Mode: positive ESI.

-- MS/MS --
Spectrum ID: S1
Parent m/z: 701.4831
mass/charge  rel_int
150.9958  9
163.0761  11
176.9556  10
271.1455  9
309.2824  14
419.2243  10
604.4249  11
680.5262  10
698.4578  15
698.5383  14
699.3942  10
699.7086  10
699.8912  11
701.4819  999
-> Ion formula probably C36H70NaO11+. A better scan would help confirm this. Eluted at 454 s.

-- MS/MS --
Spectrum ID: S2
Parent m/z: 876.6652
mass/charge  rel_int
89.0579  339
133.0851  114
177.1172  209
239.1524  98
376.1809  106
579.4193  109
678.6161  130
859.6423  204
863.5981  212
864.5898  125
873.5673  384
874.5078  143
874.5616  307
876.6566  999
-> No confident match or formula. Eluted at 462 s.

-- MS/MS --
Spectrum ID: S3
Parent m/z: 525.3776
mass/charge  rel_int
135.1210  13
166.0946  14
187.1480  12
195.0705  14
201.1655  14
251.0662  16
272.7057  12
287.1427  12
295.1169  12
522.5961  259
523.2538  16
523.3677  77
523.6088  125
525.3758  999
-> Ion formula probably C28H54NaO7+. A better scan would help confirm this. Eluted at 460 s.

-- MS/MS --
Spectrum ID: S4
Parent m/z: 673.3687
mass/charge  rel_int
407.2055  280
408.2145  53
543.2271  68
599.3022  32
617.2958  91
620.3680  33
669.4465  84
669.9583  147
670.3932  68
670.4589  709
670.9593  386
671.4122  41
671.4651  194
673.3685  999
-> Ion formula probably C39H54NaO8+. This ion alone may not settle the call. Much of the strong signal is not assigned to this ion. Eluted at 475 s.

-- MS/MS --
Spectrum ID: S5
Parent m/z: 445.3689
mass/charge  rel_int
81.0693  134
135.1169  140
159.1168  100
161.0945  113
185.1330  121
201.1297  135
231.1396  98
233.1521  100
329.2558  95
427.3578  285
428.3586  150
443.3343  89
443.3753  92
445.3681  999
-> Ion formula probably C29H49O3+. Eluted at 474 s.

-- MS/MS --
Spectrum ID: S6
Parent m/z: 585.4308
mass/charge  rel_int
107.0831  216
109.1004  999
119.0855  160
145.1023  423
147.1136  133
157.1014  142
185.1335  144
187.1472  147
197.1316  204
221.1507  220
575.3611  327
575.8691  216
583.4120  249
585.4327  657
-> Ion formula probably C40H57O3+. Eluted at 463 s.

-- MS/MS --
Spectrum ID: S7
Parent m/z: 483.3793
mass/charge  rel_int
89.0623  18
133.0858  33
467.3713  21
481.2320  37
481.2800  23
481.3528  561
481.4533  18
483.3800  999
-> Ion formula probably C30H52NaO3+. A better scan would help confirm this. Eluted at 461 s.

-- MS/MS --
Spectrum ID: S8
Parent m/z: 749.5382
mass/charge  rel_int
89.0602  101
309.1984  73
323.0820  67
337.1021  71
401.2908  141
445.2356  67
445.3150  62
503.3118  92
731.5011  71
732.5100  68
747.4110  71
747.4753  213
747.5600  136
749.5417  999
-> Precursor loses NH3 to 732.5100. Low-mass fragments fit 89.0602 C4H9O2+. Eluted at 468 s.

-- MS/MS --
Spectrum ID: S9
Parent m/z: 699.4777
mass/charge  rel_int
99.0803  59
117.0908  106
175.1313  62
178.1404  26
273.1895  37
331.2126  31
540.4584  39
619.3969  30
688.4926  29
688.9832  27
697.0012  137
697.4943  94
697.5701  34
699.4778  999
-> Ion formula probably C40H68NaO8+. This ion alone may not settle the call. Eluted at 479 s.

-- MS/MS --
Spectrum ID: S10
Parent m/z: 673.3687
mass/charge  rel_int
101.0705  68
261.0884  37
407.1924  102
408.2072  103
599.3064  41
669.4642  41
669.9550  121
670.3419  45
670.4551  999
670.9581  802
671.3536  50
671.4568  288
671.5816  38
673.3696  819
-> Ion formula probably C39H54NaO8+. This ion alone may not settle the call. Much of the strong signal is not assigned to this ion. Eluted at 474 s.

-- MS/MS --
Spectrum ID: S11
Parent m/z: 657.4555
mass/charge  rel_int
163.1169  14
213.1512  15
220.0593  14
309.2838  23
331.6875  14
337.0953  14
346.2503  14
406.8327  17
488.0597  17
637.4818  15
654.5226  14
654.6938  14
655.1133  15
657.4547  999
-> The ion is C34H66NaO10+. This ion alone may not settle the call. Eluted at 457 s.

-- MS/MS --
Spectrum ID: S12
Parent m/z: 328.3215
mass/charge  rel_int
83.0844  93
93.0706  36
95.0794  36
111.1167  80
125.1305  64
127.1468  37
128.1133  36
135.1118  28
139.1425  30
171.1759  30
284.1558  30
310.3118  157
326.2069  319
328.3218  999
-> The ion is C20H42NO2+. Eluted at 466 s.

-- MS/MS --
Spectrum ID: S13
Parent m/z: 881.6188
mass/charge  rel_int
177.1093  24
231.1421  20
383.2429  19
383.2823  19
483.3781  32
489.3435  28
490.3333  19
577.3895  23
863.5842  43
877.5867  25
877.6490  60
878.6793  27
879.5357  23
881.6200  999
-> No annotation. Eluted at 462 s.

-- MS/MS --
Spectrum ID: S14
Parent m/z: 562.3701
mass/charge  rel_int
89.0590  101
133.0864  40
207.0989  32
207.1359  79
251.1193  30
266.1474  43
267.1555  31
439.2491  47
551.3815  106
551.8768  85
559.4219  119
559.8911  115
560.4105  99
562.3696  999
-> Low-mass fragments fit 133.0864 C6H13O3+, 89.0590 C4H9O2+. Eluted at 456 s.

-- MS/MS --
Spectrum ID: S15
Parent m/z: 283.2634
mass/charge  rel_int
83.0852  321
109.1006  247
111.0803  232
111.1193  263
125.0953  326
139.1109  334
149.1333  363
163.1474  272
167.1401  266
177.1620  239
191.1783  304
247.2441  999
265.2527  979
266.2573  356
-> The ion is C18H35O2+. Eluted at 459 s.
Fragment ions: 83.0852 C6H11+; 109.1006 C8H13+; 111.0803 C7H11O+; 125.0953 C8H13O+; 139.1109 C9H15O+; 149.1333 C11H17+; 265.2527 C18H33O+

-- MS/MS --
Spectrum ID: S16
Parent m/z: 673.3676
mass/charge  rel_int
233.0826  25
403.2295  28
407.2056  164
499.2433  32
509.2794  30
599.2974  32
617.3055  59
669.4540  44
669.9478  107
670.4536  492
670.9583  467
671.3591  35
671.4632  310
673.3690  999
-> Ion formula probably C39H54NaO8+. This ion alone may not settle the call. Much of the strong signal is not assigned to this ion. Eluted at 474 s.

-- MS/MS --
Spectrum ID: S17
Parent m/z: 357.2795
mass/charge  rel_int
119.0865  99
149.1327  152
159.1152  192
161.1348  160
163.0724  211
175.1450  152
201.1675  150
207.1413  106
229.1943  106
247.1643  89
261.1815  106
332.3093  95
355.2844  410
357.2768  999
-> The ion is C24H37O2+. A better scan would help confirm this. Eluted at 478 s.

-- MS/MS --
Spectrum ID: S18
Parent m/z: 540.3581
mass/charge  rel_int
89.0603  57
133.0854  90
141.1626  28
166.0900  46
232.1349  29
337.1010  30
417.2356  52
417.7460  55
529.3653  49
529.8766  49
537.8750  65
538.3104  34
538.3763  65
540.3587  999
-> Low-mass fragments fit 89.0603 C4H9O2+. Eluted at 457 s.

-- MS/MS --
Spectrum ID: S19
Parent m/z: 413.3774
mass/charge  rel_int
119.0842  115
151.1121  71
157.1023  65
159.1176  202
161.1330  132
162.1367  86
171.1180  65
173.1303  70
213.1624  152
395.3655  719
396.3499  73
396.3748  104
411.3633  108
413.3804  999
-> Precursor loses H2O to 395.3655. Ranked ion formulas (unconfirmed): C29H49O+ 0.93. Assuming C29H49O+: fragment formulas: 395.3655 C29H47+, 213.1624 C16H21+, 161.1330 C12H17+, 151.1121 C10H15O+. Eluted at 470 s.

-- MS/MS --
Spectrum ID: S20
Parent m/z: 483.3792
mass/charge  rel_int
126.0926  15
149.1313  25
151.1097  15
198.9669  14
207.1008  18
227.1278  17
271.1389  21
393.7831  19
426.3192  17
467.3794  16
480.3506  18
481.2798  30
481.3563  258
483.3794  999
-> Ion formula probably C30H52NaO3+. A better scan would help confirm this. Eluted at 462 s.

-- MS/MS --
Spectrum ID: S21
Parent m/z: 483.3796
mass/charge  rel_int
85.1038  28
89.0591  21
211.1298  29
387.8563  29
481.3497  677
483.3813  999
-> Ion formula probably C30H52NaO3+. A better scan would help confirm this. Eluted at 460 s.

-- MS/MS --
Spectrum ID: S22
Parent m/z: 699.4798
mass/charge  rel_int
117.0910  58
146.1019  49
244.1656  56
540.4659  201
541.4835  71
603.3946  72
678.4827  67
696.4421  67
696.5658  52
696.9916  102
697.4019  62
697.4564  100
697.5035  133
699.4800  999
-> Ion formula probably C40H68NaO8+. This ion alone may not settle the call. Eluted at 477 s.

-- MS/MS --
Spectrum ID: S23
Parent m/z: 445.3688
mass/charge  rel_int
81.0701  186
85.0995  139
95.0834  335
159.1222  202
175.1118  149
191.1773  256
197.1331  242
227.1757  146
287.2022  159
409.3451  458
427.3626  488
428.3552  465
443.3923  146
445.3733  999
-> Low-mass fragments fit 81.0701 C6H9+. Eluted at 464 s.

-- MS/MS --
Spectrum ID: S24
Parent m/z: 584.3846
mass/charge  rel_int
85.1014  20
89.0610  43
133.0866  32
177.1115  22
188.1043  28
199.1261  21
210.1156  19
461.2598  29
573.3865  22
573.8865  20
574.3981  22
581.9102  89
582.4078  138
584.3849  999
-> Low-mass fragments fit 133.0866 C6H13O3+, 85.1014 C6H13+. Eluted at 454 s.

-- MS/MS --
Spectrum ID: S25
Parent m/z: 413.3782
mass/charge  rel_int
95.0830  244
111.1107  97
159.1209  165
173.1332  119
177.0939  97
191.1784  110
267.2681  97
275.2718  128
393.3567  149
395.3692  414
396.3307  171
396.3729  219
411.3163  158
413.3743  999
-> Low-mass fragments fit 173.1332 C13H17+. Eluted at 471 s.

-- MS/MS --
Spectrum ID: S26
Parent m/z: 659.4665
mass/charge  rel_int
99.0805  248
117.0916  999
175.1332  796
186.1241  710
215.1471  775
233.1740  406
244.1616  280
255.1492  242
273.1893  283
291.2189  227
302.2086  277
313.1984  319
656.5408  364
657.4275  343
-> Low-mass fragments fit 117.0916 C6H13O2+, 99.0805 C6H11O+. Eluted at 469 s.

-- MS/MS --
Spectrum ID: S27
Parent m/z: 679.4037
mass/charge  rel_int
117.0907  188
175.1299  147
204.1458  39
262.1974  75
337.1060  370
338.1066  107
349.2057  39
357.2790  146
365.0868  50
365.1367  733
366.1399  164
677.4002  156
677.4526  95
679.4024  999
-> Ion formula probably C37H59O11+. A better scan would help confirm this. Eluted at 477 s.
Fragment ions: 117.0907 C6H13O2+; 337.1060 C20H17O5+; 357.2790 C24H37O2+; 365.0868 C17H17O9+; 365.1367 C22H21O5+; 679.4024 C37H59O11+ (precursor)

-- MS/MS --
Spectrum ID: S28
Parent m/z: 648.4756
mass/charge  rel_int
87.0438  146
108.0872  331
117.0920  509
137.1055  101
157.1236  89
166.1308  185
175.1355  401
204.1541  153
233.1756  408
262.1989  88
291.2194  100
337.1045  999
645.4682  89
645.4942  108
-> Low-mass fragments fit 87.0438 C4H7O2+. Eluted at 471 s.

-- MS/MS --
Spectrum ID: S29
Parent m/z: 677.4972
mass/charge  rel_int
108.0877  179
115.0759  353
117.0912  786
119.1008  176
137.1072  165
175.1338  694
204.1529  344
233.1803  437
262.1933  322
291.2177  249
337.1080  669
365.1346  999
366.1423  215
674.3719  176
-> Ion formula probably C40H69O8+. A better scan would help confirm this. Eluted at 480 s.

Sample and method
Organism: Homo sapiens
Instrument: maXis
Preparation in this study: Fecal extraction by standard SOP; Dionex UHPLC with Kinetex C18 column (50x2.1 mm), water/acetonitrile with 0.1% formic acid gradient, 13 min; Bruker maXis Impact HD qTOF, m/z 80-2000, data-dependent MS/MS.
Material: feces
Dataset: Danone fermentation study
Keywords: fecal, fermentation, fermented foods
Accession: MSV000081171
